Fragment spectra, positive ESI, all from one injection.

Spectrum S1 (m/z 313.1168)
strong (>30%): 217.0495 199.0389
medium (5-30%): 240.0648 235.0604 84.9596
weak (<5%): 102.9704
Tentative formulas, best first: C17H17N2O4+ (63% of fragment height). Top candidate: [M+H]+ of C17H16N2O4. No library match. It comes off at 6.5 min.

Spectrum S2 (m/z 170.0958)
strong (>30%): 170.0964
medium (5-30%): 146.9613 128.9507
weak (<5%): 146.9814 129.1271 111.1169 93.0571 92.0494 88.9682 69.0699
Precursor loses C6H6 to 92.0494. Composition C12H12N+; not identified further. It comes off at 6.4 min.

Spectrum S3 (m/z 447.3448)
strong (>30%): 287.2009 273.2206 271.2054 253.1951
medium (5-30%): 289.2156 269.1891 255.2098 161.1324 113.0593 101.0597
Composition C28H47O4+; not identified further. This scan alone may not settle the call. (p = 0.90). It comes off at 6.4 min.

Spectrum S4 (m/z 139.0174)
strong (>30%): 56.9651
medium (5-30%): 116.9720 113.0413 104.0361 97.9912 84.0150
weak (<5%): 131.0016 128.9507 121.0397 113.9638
Probably not a sample metabolite as such: calcium adduct ion, CaC4H7N2O+. (p = 0.92). It comes off at 6.4 min.

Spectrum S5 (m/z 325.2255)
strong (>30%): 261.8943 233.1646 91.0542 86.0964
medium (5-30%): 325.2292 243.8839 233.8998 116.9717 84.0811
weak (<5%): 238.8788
Likely Denatonium, CC[N+](CC)(CC(=O)Nc1c(C)cccc1C)Cc1ccccc1 (C21H29N2O, [M]+). Class: Carboxylic acids and derivatives. (p = 0.89). It comes off at 6.4 min.
Candidates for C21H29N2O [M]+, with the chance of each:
Denatonium, CC[N+](CC)(CC(=O)Nc1c(C)cccc1C)Cc1ccccc1 0.89
not listed 0.11

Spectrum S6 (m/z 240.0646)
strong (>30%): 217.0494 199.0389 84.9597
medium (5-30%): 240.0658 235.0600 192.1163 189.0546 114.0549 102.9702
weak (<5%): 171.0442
Probably not a sample metabolite as such: calcium adduct ion, CaC8H14N3O3+. (p = 0.84). It comes off at 6.4 min.

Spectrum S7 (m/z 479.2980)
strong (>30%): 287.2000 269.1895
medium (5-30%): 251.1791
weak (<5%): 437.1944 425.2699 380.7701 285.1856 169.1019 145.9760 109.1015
Ion C27H43O7+, likely [M+H]+ of C27H42O7; structure open. This scan alone may not settle the call. (p = 0.71). It comes off at 6.4 min.

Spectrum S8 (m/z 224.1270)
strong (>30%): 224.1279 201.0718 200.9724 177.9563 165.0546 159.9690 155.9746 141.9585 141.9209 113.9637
Precursor loses C3H9N to 165.0546. Best ion formula, uncertain: C12H18NO3+. This spectrum alone may not be enough to confirm it. Some main peaks are unassigned, so the spectrum may be mixed. It comes off at 6.4 min.

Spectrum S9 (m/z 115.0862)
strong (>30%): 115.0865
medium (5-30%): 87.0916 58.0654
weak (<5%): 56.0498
Precursor loses CO to 87.0916. Ion C5H11N2O+, likely [M+H]+ of C5H10N2O; structure open. (p = 0.90). It comes off at 6.3 min.
Candidates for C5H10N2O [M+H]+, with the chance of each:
1,3-Dimethyl-2-imidazolidinone, CN1CCN(C)C1=O 0.34
1-methylpiperazin-2-one, CN1CCNCC1=O 0.07
not listed 0.59

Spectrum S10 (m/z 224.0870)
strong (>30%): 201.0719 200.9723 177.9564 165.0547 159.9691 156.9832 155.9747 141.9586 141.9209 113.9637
Formula: undetermined. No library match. It comes off at 6.4 min.

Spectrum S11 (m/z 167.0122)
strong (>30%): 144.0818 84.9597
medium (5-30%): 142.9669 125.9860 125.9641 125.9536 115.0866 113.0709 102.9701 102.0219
Probably not a sample metabolite as such: calcium adduct ion, CaC5H7N2O2+. (p = 0.60). It comes off at 6.5 min.

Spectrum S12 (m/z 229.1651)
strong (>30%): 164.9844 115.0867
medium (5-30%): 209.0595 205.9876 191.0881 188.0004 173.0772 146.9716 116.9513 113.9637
Composition C10H21N4O2+; not identified further. It comes off at 6.5 min.

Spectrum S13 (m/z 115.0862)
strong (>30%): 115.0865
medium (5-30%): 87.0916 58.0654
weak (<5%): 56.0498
Precursor loses CO to 87.0916. Ion C5H11N2O+, likely [M+H]+ of C5H10N2O; structure open. (p = 0.90). It comes off at 6.4 min.
Candidates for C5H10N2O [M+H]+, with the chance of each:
1,3-Dimethyl-2-imidazolidinone, CN1CCN(C)C1=O 0.34
1-methylpiperazin-2-one, CN1CCNCC1=O 0.07
not listed 0.59

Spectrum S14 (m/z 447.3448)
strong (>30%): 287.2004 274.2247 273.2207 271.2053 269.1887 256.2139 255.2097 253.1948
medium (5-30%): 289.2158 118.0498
Best ion formula, uncertain: C28H47O4+. (p = 0.63). It comes off at 6.3 min.

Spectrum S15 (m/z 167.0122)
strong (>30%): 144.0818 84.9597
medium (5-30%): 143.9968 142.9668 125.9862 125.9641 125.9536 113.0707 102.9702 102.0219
Probably not a sample metabolite as such: calcium adduct ion, CaC5H7N2O2+. (p = 0.60). It comes off at 6.4 min.

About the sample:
Species: Equus quagga boehmi
Acquired on: Q Exactive
Extract: 50% methanol
Material: feces
Method: LC-MS/MS, Q Exactive, DDA
Dataset: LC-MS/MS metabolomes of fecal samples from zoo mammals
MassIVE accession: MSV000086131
